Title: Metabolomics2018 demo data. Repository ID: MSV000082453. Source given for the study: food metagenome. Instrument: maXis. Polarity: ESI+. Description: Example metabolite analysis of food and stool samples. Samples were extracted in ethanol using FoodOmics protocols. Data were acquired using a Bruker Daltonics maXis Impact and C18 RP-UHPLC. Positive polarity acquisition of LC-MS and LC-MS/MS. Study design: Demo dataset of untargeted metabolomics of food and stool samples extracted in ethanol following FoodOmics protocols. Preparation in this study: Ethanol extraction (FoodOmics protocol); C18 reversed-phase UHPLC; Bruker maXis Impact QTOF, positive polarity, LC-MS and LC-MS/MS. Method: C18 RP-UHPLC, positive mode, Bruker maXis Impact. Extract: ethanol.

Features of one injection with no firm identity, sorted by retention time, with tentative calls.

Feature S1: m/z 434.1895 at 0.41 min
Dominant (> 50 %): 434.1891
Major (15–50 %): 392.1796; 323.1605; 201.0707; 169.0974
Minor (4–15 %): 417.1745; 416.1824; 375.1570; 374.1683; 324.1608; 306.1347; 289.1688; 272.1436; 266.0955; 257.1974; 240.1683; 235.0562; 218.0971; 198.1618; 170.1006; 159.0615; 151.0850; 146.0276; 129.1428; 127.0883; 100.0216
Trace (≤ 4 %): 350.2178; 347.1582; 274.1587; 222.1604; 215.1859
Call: C17H32N5O4S2+; most likely C17H31N5O4S2 as [M+H]+. No structure assigned.
Assigned peaks: 434.1891: C17H32N5O4S2+ precursor; 392.1796: C15H30N5O3S2+ (loss of C2H2O); 374.1683: C15H28N5O2S2+ (loss of C2H4O2); 347.1582: C14H27N4O2S2+ (loss of C3H5NO2); 324.1608: C15H24N4O2S+•; 289.1688: C12H25N4O2S+ (loss of C5H7NO2S); 274.1587: C12H24N3O2S+ (loss of C5H8N2O2S); 272.1436: C12H22N3O2S+ (loss of C5H10N2O2S); 266.0955: C12H16N3O2S+ (loss of C5H16N2O2S); 257.1974: C12H25N4O2+ (loss of C5H7NO2S2); 222.1604: C12H20N3O+; 169.0974: C8H13N2O2+; 146.0276: C5H8NO2S+; 100.0216: C4H6NS+

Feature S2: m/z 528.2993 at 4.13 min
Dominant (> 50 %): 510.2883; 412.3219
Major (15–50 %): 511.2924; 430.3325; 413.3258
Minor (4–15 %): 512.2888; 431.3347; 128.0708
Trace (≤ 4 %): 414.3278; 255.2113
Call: C27H46NO7S+; most likely C27H45NO7S as [M+H]+. No structure assigned.

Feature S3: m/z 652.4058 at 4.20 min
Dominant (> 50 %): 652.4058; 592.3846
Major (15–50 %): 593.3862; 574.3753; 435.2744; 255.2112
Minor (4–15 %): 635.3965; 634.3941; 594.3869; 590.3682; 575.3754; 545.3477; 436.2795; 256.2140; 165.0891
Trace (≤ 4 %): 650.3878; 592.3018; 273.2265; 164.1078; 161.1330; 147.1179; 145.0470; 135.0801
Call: C35H58NO10+; most likely C35H57NO10 as [M+H]+. No structure assigned.
Assigned peaks: 652.4058: C35H58NO10+ precursor; 634.3941: C35H56NO9+ (loss of H2O); 592.3846: C33H54NO8+ (loss of C2H4O2); 590.3682: C33H52NO8+ (loss of C2H6O2); 574.3753: C33H52NO7+ (loss of C2H6O3); 545.3477: C32H49O7+ (loss of C3H9NO3); 435.2744: C25H39O6+; 255.2112: C19H27+
Chance of each structure for C35H57NO10 [M+H]+: CC(=O)OC1CC(CO)CNC12OC1CC3C4CCC5CC(OC6OC(CO)C(O)C(O)C6O)CCC5(C)C4CCC3(C)C1C2C (in silico) (21%); something else (79%)

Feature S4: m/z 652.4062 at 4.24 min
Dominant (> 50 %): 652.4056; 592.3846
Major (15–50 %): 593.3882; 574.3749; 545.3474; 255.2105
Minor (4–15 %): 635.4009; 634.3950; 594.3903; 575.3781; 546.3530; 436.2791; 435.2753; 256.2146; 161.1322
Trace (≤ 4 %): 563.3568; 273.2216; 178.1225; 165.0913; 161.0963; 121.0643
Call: C35H58NO10+; most likely C35H57NO10 as [M+H]+. No structure assigned.
Assigned peaks: 652.4056: C35H58NO10+ precursor; 634.3950: C35H56NO9+ (loss of H2O); 592.3846: C33H54NO8+ (loss of C2H4O2); 574.3749: C33H52NO7+ (loss of C2H6O3); 545.3474: C32H49O7+ (loss of C3H9NO3); 435.2753: C25H39O6+; 255.2105: C19H27+; 161.1322: C12H17+
Chance of each structure for C35H57NO10 [M+H]+: CC(=O)OC1CC(CO)CNC12OC1CC3C4CCC5CC(OC6OC(CO)C(O)C(O)C6O)CCC5(C)C4CCC3(C)C1C2C (in silico) (21%); something else (79%)

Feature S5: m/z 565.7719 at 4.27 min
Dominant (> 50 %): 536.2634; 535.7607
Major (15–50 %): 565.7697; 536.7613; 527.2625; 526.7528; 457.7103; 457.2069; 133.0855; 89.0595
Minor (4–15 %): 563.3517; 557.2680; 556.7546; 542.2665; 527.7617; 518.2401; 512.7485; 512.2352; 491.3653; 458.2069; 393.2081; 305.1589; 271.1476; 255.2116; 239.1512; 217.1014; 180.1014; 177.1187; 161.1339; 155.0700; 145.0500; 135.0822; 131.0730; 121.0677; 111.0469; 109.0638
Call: Neutral losses: CH2O to 535.7607. Low-mass fragments fit 145.0500 C6H9O4+, 89.0595 C4H9O2+. Commonly read as 89.0595 (polyethylene glycol unit), though other structures fit.

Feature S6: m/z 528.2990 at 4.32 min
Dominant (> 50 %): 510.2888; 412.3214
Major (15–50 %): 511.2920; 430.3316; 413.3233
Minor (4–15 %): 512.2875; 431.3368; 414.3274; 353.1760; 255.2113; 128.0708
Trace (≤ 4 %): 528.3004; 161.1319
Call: The ion is C27H46NO7S+. A better scan would help confirm this.

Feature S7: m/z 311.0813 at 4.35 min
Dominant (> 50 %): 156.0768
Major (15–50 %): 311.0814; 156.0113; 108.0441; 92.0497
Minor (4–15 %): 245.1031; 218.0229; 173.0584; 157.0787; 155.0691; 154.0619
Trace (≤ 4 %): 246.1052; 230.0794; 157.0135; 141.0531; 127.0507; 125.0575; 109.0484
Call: [M+H]+ of C12H14N4O4S, probably Sulfadimethoxine, COc1cc(NS(=O)(=O)c2ccc(N)cc2)nc(OC)n1.
Assigned peaks: 311.0814: C12H15N4O4S+ precursor; 245.1031: C12H13N4O2+ (loss of H2O2S); 218.0229: C6H8N3O4S+ (piece *S(=O)(=O)Nc1cc(OC)nc(OC)n1); 156.0768: C6H10N3O2+ (piece *Nc1cc(OC)nc(OC)n1); 156.0113: C6H6NO2S+ (piece *S(=O)(=O)c1ccc(N)cc1); 154.0619: C6H8N3O2+ (piece *Nc1cc(OC)nc(OC)n1); 108.0441: C6H6NO+; 92.0497: C6H6N+ (piece *c1ccc(N)cc1)
Chance of each structure for C12H14N4O4S [M+H]+: Sulfadimethoxine, COc1cc(NS(=O)(=O)c2ccc(N)cc2)nc(OC)n1 (79%); sulphamoprine, COc1cc(OC)nc(NS(=O)(=O)c2ccc(N)cc2)n1 (9%); Sulfadoxine, COc1ncnc(NS(=O)(=O)c2ccc(N)cc2)c1OC (5%); something else (7%)

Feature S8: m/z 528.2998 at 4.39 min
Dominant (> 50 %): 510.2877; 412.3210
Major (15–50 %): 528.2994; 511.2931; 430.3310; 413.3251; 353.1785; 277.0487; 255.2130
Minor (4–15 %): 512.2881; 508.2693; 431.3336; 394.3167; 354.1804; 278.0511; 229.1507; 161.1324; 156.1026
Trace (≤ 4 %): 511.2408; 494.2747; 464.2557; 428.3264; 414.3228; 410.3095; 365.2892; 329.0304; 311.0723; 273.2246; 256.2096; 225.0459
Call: C27H46NO7S+; most likely C27H45NO7S as [M+H]+. No structure assigned.

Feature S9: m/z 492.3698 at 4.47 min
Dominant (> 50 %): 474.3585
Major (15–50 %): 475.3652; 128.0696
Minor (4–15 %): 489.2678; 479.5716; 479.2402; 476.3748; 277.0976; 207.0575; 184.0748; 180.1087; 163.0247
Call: Neutral losses: H2O to 474.3585. Candidate ion formulas, none certain: C29H50NO5+ (41% of fragment height). Top candidate: [M+H]+ of C29H49NO5.

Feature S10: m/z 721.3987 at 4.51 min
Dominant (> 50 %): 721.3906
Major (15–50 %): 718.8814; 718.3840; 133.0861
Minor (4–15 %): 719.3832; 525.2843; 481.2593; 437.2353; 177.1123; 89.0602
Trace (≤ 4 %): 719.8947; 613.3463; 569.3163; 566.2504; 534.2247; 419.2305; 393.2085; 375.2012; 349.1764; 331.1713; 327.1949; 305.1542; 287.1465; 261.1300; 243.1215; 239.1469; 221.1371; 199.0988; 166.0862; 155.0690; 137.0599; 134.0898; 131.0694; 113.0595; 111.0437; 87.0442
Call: Low-mass fragments fit 133.0861 C6H13O3+, 113.0595 C6H9O2+, 89.0602 C4H9O2+, 87.0442 C4H7O2+. Commonly read as 133.0861 (polyethylene glycol unit), 89.0602 (polyethylene glycol unit), though other structures fit.

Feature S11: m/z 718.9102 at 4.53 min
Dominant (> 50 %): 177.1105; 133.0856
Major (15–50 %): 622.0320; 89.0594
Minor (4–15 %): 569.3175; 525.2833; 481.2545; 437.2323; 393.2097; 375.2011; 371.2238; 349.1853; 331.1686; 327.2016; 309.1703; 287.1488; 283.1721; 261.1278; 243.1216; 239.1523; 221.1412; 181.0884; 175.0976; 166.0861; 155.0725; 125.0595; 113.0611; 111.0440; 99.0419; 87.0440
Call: Low-mass fragments fit 111.0440 C6H7O2+, 89.0594 C4H9O2+, 87.0440 C4H7O2+. Commonly read as 89.0594 (polyethylene glycol unit), though other structures fit.

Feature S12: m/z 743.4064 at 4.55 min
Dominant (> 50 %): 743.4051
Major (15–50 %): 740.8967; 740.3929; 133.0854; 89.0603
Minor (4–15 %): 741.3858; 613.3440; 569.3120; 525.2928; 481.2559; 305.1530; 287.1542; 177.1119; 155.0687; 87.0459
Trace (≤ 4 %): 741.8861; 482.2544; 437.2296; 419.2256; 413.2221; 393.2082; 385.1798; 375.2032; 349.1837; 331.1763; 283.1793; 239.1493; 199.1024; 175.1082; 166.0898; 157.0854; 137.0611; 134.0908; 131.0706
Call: Low-mass fragments fit 131.0706 C6H11O3+, 89.0603 C4H9O2+. Commonly read as 89.0603 (polyethylene glycol unit), though other structures fit.

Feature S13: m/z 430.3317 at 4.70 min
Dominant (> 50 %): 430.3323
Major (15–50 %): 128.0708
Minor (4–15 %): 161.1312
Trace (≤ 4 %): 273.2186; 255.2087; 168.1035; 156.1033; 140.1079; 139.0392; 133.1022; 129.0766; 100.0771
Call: The ion is C27H44NO3+. A better scan would help confirm this.
Assigned peaks: 430.3323: C27H44NO3+ precursor; 140.1079: C8H14NO+; 139.0392: C7H7O3+; 133.1022: C10H13+; 128.0708: C6H10NO2+

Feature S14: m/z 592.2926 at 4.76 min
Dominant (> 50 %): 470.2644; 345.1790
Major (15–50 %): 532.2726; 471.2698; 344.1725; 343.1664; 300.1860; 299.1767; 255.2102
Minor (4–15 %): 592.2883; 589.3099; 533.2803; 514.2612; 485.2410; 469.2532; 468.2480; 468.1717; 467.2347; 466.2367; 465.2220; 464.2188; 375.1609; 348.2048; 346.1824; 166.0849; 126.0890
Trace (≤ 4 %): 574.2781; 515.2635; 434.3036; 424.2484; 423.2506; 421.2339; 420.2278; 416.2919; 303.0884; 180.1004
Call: C29H47NNaO8S+; most likely C29H47NO8S as [M+Na]+. No structure assigned. A better scan would help confirm this.
Assigned peaks: 592.2883: C29H47NNaO8S+ precursor; 470.2644: C26H39NaO6+•; 375.1609: C19H28NaO4S+; 345.1790: C16H27NO7+•; 255.2102: C19H27+; 166.0849: C7H13NNaO2+; 126.0890: C5H13NNaO+

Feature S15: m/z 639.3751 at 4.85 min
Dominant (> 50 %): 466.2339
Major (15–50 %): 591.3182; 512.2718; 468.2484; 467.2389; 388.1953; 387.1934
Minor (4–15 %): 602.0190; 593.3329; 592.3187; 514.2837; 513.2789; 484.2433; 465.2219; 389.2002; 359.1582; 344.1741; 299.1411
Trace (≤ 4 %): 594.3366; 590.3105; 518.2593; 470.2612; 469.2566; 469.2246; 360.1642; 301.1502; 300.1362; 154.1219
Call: C35H51N4O7+; most likely C35H50N4O7 as [M+H]+. No structure assigned. A better scan would help confirm this.
Assigned peaks: 593.3329: C33H45N4O6+ (loss of C2H6O); 591.3182: C33H43N4O6+ (loss of C2H8O); 484.2433: C26H34N3O6+ (loss of C9H17NO); 468.2484: C26H34N3O5+ (loss of C9H17NO2); 466.2339: C26H32N3O5+ (loss of C9H19NO2); 388.1953: C16H28N4O7+•; 387.1934: C21H27N2O5+; 299.1411: C20H17N3+•

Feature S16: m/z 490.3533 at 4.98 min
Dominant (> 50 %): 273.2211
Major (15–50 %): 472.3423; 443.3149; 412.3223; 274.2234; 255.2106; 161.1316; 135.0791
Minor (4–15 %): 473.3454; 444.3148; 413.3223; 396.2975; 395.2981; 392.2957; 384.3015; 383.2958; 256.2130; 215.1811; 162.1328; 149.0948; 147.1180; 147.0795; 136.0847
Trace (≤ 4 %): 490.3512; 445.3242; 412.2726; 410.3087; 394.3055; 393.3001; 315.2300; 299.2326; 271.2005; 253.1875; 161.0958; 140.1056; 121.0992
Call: Best ion formula, uncertain: C29H48NO5+. Another ion of the same compound would help confirm this.
Assigned peaks: 490.3512: C29H48NO5+ precursor; 472.3423: C29H46NO4+ (loss of H2O); 443.3149: C28H43O4+ (loss of CH5NO); 412.3223: C27H42NO2+ (loss of C2H6O3); 392.2957: C27H38NO+ (loss of C2H10O4); 383.2958: C26H39O2+ (loss of C3H9NO3); 273.2211: C19H29O+; 255.2106: C19H27+; 147.1180: C11H15+
